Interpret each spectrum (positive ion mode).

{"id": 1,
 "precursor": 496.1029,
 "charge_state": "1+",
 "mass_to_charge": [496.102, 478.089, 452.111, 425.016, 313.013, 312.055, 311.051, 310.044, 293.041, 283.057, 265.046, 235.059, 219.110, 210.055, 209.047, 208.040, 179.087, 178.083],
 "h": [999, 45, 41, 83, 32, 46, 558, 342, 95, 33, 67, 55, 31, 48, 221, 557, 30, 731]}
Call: Ion formula probably C23H23NNaO8S+. Elutes at 4.2 min.
Annotated peaks: m/z 496.102 precursor; m/z 452.111 C22H23NNaO6S+ (loss of CO2); m/z 425.016 C18H12NNaO8S+•; m/z 313.013 C14H10NaO5S+; m/z 265.046 C14H10NaO4+; m/z 235.059 C12H11O5+; m/z 209.047 C7H13O5S+; m/z 178.083 C8H13NNaO2+

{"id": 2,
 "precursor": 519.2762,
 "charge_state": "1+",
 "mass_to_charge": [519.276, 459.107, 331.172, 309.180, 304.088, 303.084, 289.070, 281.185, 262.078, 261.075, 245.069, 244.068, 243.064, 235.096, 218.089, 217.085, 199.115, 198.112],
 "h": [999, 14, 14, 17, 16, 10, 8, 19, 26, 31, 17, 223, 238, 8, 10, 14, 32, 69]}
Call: Ion formula probably C24H40N4NaO7+. This scan alone may not settle the call. Elutes at 4.2 min.
Annotated peaks: m/z 519.276 precursor; m/z 331.172 C14H28NaO7+; m/z 309.180 C16H25N2O4+; m/z 303.084 C14H16NaO6+; m/z 281.185 C15H25N2O3+; m/z 262.078 C10H13N3NaO4+; m/z 244.068 C10H11N3NaO3+; m/z 218.089 C9H13N3NaO2+; m/z 217.085 C13H13O3+; m/z 198.112 C10H16NO3+

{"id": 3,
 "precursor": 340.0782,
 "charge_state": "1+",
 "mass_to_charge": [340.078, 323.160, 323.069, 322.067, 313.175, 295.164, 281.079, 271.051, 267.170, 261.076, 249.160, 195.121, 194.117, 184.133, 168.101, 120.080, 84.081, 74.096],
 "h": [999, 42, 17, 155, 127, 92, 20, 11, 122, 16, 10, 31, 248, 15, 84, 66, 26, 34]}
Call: Ion formula probably C16H15NNaO6+. Elutes at 4.2 min.

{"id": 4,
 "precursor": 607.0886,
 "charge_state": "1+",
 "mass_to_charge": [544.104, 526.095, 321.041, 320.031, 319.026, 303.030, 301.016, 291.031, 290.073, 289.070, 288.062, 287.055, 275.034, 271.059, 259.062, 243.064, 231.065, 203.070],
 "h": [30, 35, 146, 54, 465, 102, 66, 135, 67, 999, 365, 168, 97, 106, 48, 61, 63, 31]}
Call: Ion C30H23O12S+, likely [M+H]+ of C30H22O12S; structure open. Elutes at 4.2 min.
Annotated peaks: m/z 321.041 C15H13O6S+; m/z 319.026 C15H11O6S+; m/z 301.016 C15H9O5S+; m/z 291.031 C14H11O5S+; m/z 289.070 C15H13O6+; m/z 288.062 C15H12O6+•; m/z 287.055 C15H11O6+; m/z 271.059 C15H11O5+; m/z 243.064 C14H11O4+; m/z 231.065 C13H11O4+

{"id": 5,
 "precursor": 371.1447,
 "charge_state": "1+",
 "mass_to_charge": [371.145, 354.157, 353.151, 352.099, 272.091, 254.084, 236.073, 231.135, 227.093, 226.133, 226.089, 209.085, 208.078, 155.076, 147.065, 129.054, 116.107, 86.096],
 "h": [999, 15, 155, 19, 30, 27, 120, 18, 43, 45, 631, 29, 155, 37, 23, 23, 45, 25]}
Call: Ion formula C19H24NaO6+; adduct and structure open. This scan alone may not settle the call. Some main peaks are unassigned, so the spectrum may be mixed. Elutes at 4.2 min.

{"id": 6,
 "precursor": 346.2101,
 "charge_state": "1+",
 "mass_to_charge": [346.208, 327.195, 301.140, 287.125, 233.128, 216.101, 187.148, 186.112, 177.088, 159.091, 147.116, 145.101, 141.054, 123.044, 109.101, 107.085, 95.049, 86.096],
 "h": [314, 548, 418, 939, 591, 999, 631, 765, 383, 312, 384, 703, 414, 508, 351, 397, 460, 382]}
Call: Tentatively CCOC(=O)C(Cc1c[nH]c2ccccc12)NC(=O)C(N)CC(C)C or a related isomer (C19H27N3O3, [M+H]+). Class: Carboxylic acids and derivatives. This scan alone may not settle the call. Elutes at 4.2 min.
Annotated peaks: m/z 346.208 precursor; m/z 233.128 C13H17N2O2+; m/z 216.101 C13H14NO2+; m/z 187.148 C14H19+; m/z 186.112 C9H16NO3+; m/z 159.091 C10H11N2+; m/z 147.116 C11H15+; m/z 145.101 C11H13+; m/z 141.054 C7H9O3+; m/z 123.044 C7H7O2+; m/z 109.101 C8H13+; m/z 107.085 C8H11+; m/z 95.049 C6H7O+; m/z 86.096 C5H12N+
Possible structures for C19H27N3O3 [M+H]+ (probability): CCOC(=O)C(Cc1c[nH]c2ccccc12)NC(=O)C(N)CC(C)C (0.50); other (0.50)

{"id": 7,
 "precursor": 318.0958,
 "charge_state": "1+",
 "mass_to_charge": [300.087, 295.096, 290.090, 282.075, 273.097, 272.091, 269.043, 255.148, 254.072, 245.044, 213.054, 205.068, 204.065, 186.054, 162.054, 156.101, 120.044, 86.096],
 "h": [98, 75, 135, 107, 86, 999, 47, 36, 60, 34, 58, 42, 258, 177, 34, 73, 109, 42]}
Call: Ion C16H16NO6+, likely [M+H]+ of C16H15NO6; structure open. This scan alone may not settle the call. Elutes at 4.2 min.
Annotated peaks: m/z 300.087 C16H14NO5+ (loss of H2O); m/z 282.075 C16H12NO4+ (loss of 2 H2O); m/z 272.091 C15H14NO4+ (loss of CH2O2); m/z 269.043 C15H9O5+ (loss of CH7NO); m/z 213.054 C13H9O3+; m/z 204.065 C11H10NO3+; m/z 186.054 C11H8NO2+; m/z 120.044 C7H6NO+

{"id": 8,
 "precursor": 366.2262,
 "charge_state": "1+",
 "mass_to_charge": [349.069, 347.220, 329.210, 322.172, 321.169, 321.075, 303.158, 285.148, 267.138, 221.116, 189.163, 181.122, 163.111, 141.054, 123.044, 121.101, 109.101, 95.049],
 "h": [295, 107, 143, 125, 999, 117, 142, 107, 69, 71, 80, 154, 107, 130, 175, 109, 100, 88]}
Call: Ion C20H32NO5+, likely [M+NH4]+ of C20H28O5; structure open. Elutes at 4.1 min.
Annotated peaks: m/z 321.169 C18H25O5+ (loss of C2H7N); m/z 303.158 C18H23O4+ (loss of C2H9NO); m/z 285.148 C18H21O3+ (loss of C2H11NO2); m/z 267.138 C18H19O2+ (loss of C2H13NO3); m/z 221.116 C13H17O3+; m/z 189.163 C14H21+; m/z 181.122 C11H17O2+; m/z 163.111 C11H15O+; m/z 141.054 C7H9O3+; m/z 123.044 C7H7O2+; m/z 121.101 C9H13+; m/z 109.101 C8H13+; m/z 95.049 C6H7O+

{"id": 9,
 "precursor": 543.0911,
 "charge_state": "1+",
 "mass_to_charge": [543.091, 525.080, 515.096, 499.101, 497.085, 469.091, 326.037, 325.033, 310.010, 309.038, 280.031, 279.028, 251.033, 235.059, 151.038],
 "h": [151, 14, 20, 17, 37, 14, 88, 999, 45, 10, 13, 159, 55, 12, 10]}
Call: Formula candidates: C21H23N2O13S+ (100% of fragment height). Elutes at 4.2 min.

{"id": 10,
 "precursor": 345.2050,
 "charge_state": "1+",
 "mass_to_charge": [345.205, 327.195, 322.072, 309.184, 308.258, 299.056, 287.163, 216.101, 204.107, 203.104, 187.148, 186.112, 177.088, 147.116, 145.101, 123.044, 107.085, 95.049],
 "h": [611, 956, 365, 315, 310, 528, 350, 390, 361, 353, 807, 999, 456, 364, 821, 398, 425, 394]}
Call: Neutral losses: H2O to 327.195, 2 H2O to 309.184. By mass alone: 147.116 C11H15+, 145.101 C11H13+, 123.044 C7H7O2+, 107.085 C8H11+, 95.049 C6H7O+. Elutes at 4.2 min.

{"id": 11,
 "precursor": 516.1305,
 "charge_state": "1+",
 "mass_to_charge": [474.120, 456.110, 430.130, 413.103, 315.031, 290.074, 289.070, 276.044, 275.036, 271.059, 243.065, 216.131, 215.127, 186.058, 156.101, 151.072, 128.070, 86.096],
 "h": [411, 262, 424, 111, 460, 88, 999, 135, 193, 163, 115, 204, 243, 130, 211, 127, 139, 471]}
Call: Neutral losses: C2H2O to 474.120, C2H4O2 to 456.110, C3H2O3 to 430.130. By mass alone: 156.101 C8H14NO2+, 128.070 C6H10NO2+, 86.096 C5H12N+. Often a marker: 86.096 (leucine or isoleucine immonium); isomers are possible. Elutes at 4.2 min.

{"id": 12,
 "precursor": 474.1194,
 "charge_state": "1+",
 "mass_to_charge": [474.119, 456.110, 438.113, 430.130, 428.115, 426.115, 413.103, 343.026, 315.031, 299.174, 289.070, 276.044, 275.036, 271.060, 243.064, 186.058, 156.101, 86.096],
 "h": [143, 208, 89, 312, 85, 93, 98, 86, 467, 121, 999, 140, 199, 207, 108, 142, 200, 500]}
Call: Formula candidates: C23H24NO8S+ (86% of fragment height). Neutral losses: H2O to 456.110, CO2 to 430.130. By mass alone: 156.101 C8H14NO2+, 86.096 C5H12N+. Often a marker: 86.096 (leucine or isoleucine immonium); isomers are possible. Elutes at 4.2 min.

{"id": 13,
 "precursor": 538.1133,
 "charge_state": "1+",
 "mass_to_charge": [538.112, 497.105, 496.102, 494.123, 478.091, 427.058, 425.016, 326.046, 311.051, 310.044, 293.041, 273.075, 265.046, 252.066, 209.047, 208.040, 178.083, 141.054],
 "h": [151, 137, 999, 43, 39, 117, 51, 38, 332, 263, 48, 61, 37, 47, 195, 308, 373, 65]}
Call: Neutral losses: C2H2O to 496.102. By mass alone: 141.054 C7H9O3+. Elutes at 4.2 min.

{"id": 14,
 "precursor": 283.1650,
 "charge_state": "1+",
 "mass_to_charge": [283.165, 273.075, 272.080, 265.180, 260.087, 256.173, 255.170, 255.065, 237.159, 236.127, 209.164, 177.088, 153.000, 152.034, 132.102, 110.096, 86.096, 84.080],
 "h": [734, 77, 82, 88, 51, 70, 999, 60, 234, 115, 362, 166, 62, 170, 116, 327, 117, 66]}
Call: Ion C14H23N2O4+, likely [M+H]+ of C14H22N2O4; structure open. Elutes at 4.2 min.
Annotated peaks: m/z 283.165 precursor; m/z 255.170 C13H23N2O3+ (loss of CO); m/z 237.159 C13H21N2O2+ (loss of CH2O2); m/z 236.127 C13H18NO3+ (loss of CH5NO); m/z 209.164 C12H21N2O+ (loss of C2H2O3); m/z 152.034 C7H6NO3+; m/z 132.102 C6H14NO2+; m/z 110.096 C7H12N+; m/z 86.096 C5H12N+; m/z 84.080 C5H10N+

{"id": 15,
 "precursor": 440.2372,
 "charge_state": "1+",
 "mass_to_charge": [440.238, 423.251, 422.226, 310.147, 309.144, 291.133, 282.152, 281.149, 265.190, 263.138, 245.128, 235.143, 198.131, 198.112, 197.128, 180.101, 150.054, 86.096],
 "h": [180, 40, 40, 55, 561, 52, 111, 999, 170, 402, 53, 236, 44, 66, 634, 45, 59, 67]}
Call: Formula candidates: C21H34N3O7+ (84% of fragment height). Top candidate: [M+H]+ of C21H33N3O7. Assuming C21H34N3O7+: assigned ions: 309.144 C15H21N2O5+, 291.133 C15H19N2O4+, 281.149 C14H21N2O4+, 265.190 C15H25N2O2+, 263.138 C14H19N2O3+, 245.128 C14H17N2O2+, 235.143 C13H19N2O2+, 198.112 C10H16NO3+, 197.128 C10H17N2O2+, 180.101 C10H14NO2+, 150.054 C8H8NO2+, 86.096 C5H12N+. Elutes at 4.2 min.

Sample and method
Organism: Alternaria
Acquired on: Q Exactive
Preparation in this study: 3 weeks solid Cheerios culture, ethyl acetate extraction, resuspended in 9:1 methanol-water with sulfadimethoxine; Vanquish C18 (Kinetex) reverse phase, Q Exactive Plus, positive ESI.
Extract: ethyl acetate
Material: fungal culture extract
Method: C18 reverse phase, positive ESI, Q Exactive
Time: 3 weeks
Title: Chemical and Genetic Fungal Diversity
Keywords: LCMS, ALTERNARIA
